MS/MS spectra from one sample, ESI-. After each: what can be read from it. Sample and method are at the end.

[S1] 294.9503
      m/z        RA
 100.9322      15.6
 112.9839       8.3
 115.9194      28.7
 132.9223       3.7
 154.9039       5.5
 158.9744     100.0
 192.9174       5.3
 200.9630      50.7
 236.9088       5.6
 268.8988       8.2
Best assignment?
Likely inorganic or metal-containing ion. Estimated probability 0.80. RT 1593 s. Energy setting: 21.5.

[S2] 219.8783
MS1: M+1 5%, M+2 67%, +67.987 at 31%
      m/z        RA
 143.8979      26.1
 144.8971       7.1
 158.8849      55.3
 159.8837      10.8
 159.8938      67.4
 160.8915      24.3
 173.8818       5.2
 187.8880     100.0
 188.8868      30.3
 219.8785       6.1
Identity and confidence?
Likely inorganic or metal-containing ion. Estimated probability 0.80. RT 1593 s. Energy setting: 21.5.

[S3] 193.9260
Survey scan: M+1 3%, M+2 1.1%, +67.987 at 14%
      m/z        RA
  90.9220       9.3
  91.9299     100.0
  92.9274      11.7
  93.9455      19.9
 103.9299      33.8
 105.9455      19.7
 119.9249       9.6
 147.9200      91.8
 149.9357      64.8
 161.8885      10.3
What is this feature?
Likely inorganic or metal-containing ion. Estimated probability 0.80. RT 1593 s. Energy setting: 21.5.

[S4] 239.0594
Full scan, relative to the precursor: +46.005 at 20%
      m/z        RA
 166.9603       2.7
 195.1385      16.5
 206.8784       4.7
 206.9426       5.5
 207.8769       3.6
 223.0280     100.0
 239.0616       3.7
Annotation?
Candidate ion formulas, none certain: C11H12ClN2O2-, score 0.32; C8H15O6S-, score 0.12. RT 1594 s. Energy setting: 21.5.

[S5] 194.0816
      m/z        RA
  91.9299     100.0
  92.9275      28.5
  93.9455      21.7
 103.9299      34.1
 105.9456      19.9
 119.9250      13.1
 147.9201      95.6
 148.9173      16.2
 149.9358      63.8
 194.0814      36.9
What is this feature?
Likely inorganic or metal-containing ion. Estimated probability 0.80. The spectrum may be mixed. RT 1594 s. Energy setting: 21.5.

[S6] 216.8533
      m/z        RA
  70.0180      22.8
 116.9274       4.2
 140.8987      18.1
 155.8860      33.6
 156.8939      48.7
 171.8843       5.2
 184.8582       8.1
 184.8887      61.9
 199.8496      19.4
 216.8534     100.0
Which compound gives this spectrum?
Likely inorganic or metal-containing ion. Estimated probability 0.80. The spectrum may be mixed. RT 1594 s. Energy setting: 21.5.

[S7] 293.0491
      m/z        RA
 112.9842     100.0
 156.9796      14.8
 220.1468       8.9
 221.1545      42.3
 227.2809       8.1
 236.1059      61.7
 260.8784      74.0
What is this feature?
Likely inorganic or metal-containing ion. Estimated probability 0.80. The spectrum may be mixed. RT 1595 s. Energy setting: 21.5.

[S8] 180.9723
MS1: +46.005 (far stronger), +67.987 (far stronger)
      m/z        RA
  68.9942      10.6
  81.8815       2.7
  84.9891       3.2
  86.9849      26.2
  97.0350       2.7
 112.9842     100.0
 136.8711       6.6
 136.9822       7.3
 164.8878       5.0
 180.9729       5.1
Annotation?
Likely inorganic or metal-containing ion. Estimated probability 0.80. RT 1595 s. Energy setting: 21.5.

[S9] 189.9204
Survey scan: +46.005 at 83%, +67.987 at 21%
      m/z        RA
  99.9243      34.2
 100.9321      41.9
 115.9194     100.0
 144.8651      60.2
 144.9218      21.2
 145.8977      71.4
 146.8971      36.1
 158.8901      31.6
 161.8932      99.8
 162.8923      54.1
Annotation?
Likely inorganic or metal-containing ion. Estimated probability 0.80. RT 1595 s. Energy setting: 21.5.

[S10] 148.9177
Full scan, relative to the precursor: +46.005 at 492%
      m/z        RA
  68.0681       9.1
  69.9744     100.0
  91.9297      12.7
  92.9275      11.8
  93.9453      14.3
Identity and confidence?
Likely inorganic or metal-containing ion. Estimated probability 0.65. RT 1596 s. Energy setting: 21.5.

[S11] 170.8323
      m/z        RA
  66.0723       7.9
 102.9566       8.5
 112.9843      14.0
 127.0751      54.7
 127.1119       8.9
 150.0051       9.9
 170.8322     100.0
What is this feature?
Likely inorganic or metal-containing ion. A better scan would help confirm this. Estimated probability 0.78. The spectrum may be mixed. RT 1596 s. Energy setting: 21.5.

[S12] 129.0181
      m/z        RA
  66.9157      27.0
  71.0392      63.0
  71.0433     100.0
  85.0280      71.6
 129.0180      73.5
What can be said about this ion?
Likely inorganic or metal-containing ion. A better scan would help confirm this. Estimated probability 0.78. The spectrum may be mixed. RT 1596 s. Energy setting: 21.5.

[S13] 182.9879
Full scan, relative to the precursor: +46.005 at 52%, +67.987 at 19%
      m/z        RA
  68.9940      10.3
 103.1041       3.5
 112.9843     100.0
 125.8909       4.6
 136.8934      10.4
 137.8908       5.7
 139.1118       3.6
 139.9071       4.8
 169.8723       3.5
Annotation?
Likely inorganic or metal-containing ion. Estimated probability 0.80. RT 1597 s. Energy setting: 21.5.

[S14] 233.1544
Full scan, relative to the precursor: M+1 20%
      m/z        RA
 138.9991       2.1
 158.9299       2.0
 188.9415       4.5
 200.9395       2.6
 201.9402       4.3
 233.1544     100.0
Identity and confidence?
Likely inorganic or metal-containing ion. A better scan would help confirm this. Estimated probability 0.78. RT 1598 s. Energy setting: 21.5.

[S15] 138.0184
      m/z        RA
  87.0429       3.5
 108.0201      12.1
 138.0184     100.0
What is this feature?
Likely inorganic or metal-containing ion. A better scan would help confirm this. Estimated probability 0.78. RT 1598 s. Energy setting: 21.5.

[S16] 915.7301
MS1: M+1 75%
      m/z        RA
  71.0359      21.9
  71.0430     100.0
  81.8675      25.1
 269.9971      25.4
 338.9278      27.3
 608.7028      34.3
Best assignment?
Ion formula probably C56H99O9-. A better scan would help confirm this. Much of the strong signal is not assigned to this ion. RT 1599 s. Energy setting: 21.5.

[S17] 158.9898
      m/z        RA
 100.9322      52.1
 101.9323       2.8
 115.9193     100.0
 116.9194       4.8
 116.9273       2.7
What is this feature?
Likely inorganic or metal-containing ion. Estimated probability 0.80. The spectrum may be mixed. RT 1600 s. Energy setting: 21.5.

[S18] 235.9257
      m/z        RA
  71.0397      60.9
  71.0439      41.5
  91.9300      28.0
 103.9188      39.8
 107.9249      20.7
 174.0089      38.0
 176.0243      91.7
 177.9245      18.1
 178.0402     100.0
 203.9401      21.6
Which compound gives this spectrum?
Likely inorganic or metal-containing ion. A better scan would help confirm this. Estimated probability 0.78. The spectrum may be mixed. RT 1600 s. Energy setting: 21.5.

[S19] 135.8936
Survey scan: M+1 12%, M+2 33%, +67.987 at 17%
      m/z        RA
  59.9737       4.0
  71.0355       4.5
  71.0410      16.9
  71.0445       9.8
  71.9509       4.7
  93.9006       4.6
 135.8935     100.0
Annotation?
Likely inorganic or metal-containing ion. A better scan would help confirm this. Estimated probability 0.78. RT 1601 s. Energy setting: 21.5.

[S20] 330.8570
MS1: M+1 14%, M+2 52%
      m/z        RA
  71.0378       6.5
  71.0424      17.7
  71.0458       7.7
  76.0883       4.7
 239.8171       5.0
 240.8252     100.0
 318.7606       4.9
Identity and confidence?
Likely inorganic or metal-containing ion. Estimated probability 0.80. RT 1602 s. Energy setting: 21.5.

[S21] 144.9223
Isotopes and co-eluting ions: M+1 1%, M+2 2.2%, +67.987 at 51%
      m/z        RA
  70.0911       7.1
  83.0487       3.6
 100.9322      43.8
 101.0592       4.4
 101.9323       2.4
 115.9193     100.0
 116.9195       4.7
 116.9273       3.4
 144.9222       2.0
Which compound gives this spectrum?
Likely inorganic or metal-containing ion. Estimated probability 0.80. RT 1602 s. Energy setting: 21.5.

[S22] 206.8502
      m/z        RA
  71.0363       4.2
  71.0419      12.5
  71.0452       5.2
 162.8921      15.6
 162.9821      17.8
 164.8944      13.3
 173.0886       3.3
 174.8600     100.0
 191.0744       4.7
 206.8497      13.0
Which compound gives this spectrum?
Likely inorganic or metal-containing ion. Estimated probability 0.80. RT 1603 s. Energy setting: 21.5.

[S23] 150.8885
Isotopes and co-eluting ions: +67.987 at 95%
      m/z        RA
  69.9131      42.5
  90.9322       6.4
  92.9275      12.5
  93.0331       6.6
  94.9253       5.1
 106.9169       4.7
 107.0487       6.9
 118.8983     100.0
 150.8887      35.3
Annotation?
Likely inorganic or metal-containing ion. Estimated probability 0.80. RT 1604 s. Energy setting: 21.5.

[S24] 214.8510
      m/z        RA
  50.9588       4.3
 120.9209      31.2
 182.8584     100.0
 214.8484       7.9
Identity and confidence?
Likely inorganic or metal-containing ion. A better scan would help confirm this. Estimated probability 0.78. The spectrum may be mixed. RT 1604 s. Energy setting: 21.5.

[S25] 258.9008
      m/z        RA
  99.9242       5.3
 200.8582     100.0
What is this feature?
Likely inorganic or metal-containing ion. A better scan would help confirm this. Estimated probability 0.78. RT 1605 s. Energy setting: 21.5.

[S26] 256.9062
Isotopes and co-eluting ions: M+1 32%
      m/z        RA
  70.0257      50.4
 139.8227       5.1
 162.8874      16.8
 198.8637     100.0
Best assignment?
Likely inorganic or metal-containing ion. Estimated probability 0.65. RT 1605 s. Energy setting: 21.5.

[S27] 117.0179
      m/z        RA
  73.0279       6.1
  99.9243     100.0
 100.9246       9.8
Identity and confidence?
Likely inorganic or metal-containing ion. A better scan would help confirm this. Estimated probability 0.78. The spectrum may be mixed. RT 1605 s. Energy setting: 21.5.

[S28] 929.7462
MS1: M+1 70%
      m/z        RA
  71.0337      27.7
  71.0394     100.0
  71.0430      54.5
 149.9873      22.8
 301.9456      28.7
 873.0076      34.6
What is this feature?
Ion formula probably C57H101O9-. A better scan would help confirm this. Much of the strong signal is not assigned to this ion. RT 1606 s. Energy setting: 21.5.

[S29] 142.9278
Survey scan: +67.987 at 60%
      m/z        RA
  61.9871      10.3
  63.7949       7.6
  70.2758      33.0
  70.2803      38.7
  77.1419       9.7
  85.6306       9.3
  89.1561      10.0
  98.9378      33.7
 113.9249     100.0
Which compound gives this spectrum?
Likely inorganic or metal-containing ion. A better scan would help confirm this. Estimated probability 0.78. RT 1606 s. Energy setting: 21.5.

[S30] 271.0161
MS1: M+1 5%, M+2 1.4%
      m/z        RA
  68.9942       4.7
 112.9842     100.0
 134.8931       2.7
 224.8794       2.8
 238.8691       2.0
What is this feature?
Likely inorganic or metal-containing ion. Estimated probability 0.80. RT 1607 s. Energy setting: 21.5.

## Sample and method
Source: Solanum lycopersicum
Acquired on: Thermo Q Exactive Plus Orbitrap
Study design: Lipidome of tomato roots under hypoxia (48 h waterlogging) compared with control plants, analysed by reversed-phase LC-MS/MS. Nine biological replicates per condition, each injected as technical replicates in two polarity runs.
Treatment: control (no waterlogging)
Strain: Moneymaker
Material: roots
Extract: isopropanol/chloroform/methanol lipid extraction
Method: C30 reversed phase, negative mode
Study: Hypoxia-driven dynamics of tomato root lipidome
